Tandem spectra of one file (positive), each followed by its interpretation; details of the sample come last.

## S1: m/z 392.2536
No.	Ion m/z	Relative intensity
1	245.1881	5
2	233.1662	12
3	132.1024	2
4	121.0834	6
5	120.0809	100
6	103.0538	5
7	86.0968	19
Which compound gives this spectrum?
[M+H]+ of C21H33N3O4; a weak lead is Phe-Leu-Ile, CCC(C)C(NC(=O)C(CC(C)C)NC(=O)C(N)Cc1ccccc1)C(=O)O or something close to it. Class: Polypeptides. Retention time: 3.8 min.
Fragment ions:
86.0968 C5H12N+
103.0538 C8H7+

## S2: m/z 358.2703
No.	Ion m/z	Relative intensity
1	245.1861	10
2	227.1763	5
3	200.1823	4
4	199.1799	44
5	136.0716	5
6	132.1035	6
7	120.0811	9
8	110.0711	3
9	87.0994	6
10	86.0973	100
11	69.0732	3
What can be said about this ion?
Composition C18H36N3O4+; not identified further. This scan alone may not settle the call. Retention time: 3.4 min.

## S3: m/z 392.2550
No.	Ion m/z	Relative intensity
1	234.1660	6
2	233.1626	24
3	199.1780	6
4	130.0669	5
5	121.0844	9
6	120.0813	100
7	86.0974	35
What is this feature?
[M+H]+ of C21H33N3O4; a weak lead is Phe-Leu-Ile, CCC(C)C(NC(=O)C(CC(C)C)NC(=O)C(N)Cc1ccccc1)C(=O)O or something close to it. Class: Polypeptides. Retention time: 3.7 min.

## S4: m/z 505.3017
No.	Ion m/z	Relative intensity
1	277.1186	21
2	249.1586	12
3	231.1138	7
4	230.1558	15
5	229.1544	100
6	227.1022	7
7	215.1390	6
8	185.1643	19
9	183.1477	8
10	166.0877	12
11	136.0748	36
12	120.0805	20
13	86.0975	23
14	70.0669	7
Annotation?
Ion C26H41N4O6+, likely [M+H]+ of C26H40N4O6; structure open. Retention time: 3.5 min.
Fragment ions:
136.0748 C8H10NO+
185.1643 C10H21N2O+
215.1390 C10H19N2O3+
227.1022 C10H15N2O4+
229.1544 C11H21N2O3+
249.1586 C14H21N2O2+
277.1186 C14H17N2O4+
Chance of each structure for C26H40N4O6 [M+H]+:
CCC(C)C(NC(=O)C1CCCN1C(=O)C(NC(=O)C(N)Cc1ccc(O)cc1)C(C)CC)C(=O)O, p=0.20
CCC(C)C(N)C(=O)NC(Cc1ccc(O)cc1)C(=O)N1CCCC1C(=O)NC(C(=O)O)C(C)CC (in silico), p=0.03
not listed, p=0.77

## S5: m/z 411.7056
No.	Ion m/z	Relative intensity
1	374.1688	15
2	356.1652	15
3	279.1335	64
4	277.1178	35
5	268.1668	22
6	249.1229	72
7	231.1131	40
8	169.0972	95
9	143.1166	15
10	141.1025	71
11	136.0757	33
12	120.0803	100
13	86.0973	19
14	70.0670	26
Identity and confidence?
Small ions: 169.0972 C8H13N2O2+, 141.1025 C7H13N2O+, 136.0757 C8H10NO+. Often a marker: 136.0757 (tyrosine immonium); isomers are possible. Retention time: 3.7 min.

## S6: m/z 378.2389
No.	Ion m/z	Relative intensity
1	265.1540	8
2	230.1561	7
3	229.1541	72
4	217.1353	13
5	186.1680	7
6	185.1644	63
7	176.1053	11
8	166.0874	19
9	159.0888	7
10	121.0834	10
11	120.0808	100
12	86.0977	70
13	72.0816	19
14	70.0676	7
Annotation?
[M+H]+ of C20H31N3O4; a weak lead is Val-Ile-Phe, CCC(C)C(NC(=O)C(N)C(C)C)C(=O)NC(Cc1ccccc1)C(=O)O or something close to it. Class: Polypeptides. This scan alone may not settle the call. Retention time: 3.4 min.
Fragment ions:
72.0816 C4H10N+
185.1644 C10H21N2O+
229.1541 C11H21N2O3+
265.1540 C14H21N2O3+
Chance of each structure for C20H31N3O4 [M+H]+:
Val-Leu-Phe, CC(C)CC(NC(=O)C(N)C(C)C)C(=O)NC(Cc1ccccc1)C(=O)O, p=0.17
Val-Ile-Phe, CCC(C)C(NC(=O)C(N)C(C)C)C(=O)NC(Cc1ccccc1)C(=O)O, p=0.07
not listed, p=0.76

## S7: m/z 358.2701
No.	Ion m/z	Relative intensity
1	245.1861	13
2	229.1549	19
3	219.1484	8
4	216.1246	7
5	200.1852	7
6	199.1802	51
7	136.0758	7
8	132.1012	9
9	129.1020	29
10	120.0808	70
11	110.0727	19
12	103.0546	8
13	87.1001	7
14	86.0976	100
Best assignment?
Composition C18H36N3O4+; not identified further. Retention time: 3.5 min.
Fragment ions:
103.0546 C8H7+
129.1020 C6H13N2O+
132.1012 C6H14NO2+
136.0758 C8H10NO+
199.1802 C11H23N2O+
229.1549 C11H21N2O3+
245.1861 C12H25N2O3+

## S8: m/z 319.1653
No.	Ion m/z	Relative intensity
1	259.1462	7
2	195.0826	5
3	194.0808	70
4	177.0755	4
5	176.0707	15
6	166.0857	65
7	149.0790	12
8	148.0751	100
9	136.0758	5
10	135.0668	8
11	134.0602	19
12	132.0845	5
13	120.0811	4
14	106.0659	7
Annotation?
Ion C17H23N2O4+, likely [M+H]+ of C17H22N2O4; structure open. Retention time: 3.8 min.
Fragment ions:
106.0659 C7H8N+
134.0602 C8H8NO+
136.0758 C8H10NO+
148.0751 C9H10NO+
166.0857 C9H12NO2+
176.0707 C10H10NO2+
194.0808 C10H12NO3+

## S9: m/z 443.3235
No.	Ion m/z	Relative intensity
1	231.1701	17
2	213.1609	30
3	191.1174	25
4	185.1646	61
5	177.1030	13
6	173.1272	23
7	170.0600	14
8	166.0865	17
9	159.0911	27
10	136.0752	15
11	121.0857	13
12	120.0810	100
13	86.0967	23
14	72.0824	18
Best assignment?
Tentative composition C22H43N4O5+. Retention time: 3.5 min.
Fragment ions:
86.0967 C5H12N+
136.0752 C8H10NO+
159.0911 C10H11N2+
166.0865 C9H12NO2+
170.0600 C11H8NO+
177.1030 C10H13N2O+
185.1646 C10H21N2O+
191.1174 C11H15N2O+
231.1701 C11H23N2O3+

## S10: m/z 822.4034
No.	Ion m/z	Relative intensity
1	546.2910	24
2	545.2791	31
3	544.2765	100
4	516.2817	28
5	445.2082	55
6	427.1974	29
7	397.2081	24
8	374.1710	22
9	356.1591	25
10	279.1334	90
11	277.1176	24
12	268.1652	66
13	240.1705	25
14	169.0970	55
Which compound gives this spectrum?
Ion C41H56N7O11+, likely [M+H]+ of C41H55N7O11; structure open. Class: Carboxylic acids and derivatives. Retention time: 3.7 min.
Fragment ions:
169.0970 C8H13N2O2+
240.1705 C12H22N3O2+
268.1652 C13H22N3O3+
277.1176 C14H17N2O4+
279.1334 C14H19N2O4+
356.1591 C19H22N3O4+
397.2081 C18H29N4O6+
445.2082 C22H29N4O6+

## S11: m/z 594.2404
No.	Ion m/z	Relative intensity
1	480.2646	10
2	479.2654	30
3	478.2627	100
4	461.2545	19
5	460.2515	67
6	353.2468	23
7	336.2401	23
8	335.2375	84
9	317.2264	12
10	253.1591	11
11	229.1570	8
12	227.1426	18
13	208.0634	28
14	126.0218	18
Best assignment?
Ion C26H44NO10S2+, likely [M+H]+ of C26H43NO10S2; structure open. Class: Steroids and steroid derivatives. Retention time: 3.8 min.
Fragment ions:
126.0218 C2H8NO3S+
208.0634 C7H14NO4S+
227.1426 C16H19O+
253.1591 C18H21O+
317.2264 C24H29+
335.2375 C24H31O+
353.2468 C24H33O2+
478.2627 C22H40NO10+
Chance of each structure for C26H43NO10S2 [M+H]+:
CC(CCC(=O)NCCS(=O)(=O)O)C1CCC2C3C(=O)CC4CC(OS(=O)(=O)O)CCC4(C)C3CC(O)C12C (in silico), p=0.04
CC(CCC(=O)NCCS(=O)(=O)O)C1CCC2C3C(OS(=O)(=O)O)CC4CC(=O)CCC4(C)C3CC(O)C12C (in silico), p=0.03
CC(CCC(=O)NCCS(=O)(=O)O)C1CCC2C3C(O)CC4CC(=O)CCC4(C)C3CC(OS(=O)(=O)O)C12C (in silico), p=0.03
not listed, p=0.90

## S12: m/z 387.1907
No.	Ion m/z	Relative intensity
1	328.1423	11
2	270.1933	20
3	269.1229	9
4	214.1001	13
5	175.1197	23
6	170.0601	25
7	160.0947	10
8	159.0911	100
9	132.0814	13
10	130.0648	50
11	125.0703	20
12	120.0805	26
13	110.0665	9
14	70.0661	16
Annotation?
Small ions: 159.0911 C10H11N2+, 130.0648 C9H8N+. Often a marker: 159.0911 (tryptophan immonium), 130.0648 (indole methylene); isomers are possible. Retention time: 3.3 min.

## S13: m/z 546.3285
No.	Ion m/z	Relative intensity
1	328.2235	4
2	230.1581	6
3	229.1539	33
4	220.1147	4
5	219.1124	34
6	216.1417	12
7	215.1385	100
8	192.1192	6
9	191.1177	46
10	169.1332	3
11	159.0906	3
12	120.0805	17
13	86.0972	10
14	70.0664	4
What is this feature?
Ion C28H44N5O6+, likely [M+H]+ of C28H43N5O6; structure open. Class: Polypeptides. Retention time: 3.7 min.
Fragment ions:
86.0972 C5H12N+
191.1177 C11H15N2O+
215.1385 C10H19N2O3+
219.1124 C12H15N2O2+
229.1539 C11H21N2O3+

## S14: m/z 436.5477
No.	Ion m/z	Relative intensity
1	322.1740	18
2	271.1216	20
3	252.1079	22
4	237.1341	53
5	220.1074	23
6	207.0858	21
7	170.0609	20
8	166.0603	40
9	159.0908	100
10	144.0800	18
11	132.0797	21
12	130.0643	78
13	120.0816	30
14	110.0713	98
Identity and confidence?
Small ions: 166.0603 C7H8N3O2+, 159.0908 C10H11N2+, 144.0800 C10H10N+, 110.0713 C5H8N3+. Often a marker: 159.0908 (tryptophan immonium), 110.0713 (histidine immonium); isomers are possible. Retention time: 3.4 min.

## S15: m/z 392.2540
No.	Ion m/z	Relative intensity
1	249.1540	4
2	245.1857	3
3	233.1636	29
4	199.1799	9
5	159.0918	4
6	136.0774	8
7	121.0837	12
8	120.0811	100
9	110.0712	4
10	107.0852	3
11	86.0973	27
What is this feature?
[M+H]+ of C21H33N3O4; a weak lead is Phe-Leu-Ile, CCC(C)C(NC(=O)C(CC(C)C)NC(=O)C(N)Cc1ccccc1)C(=O)O or something close to it. Class: Polypeptides. Retention time: 3.8 min.
Fragment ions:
199.1799 C11H23N2O+
233.1636 C14H21N2O+

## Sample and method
Sample origin: Mus musculus
Acquired on: impact
Method: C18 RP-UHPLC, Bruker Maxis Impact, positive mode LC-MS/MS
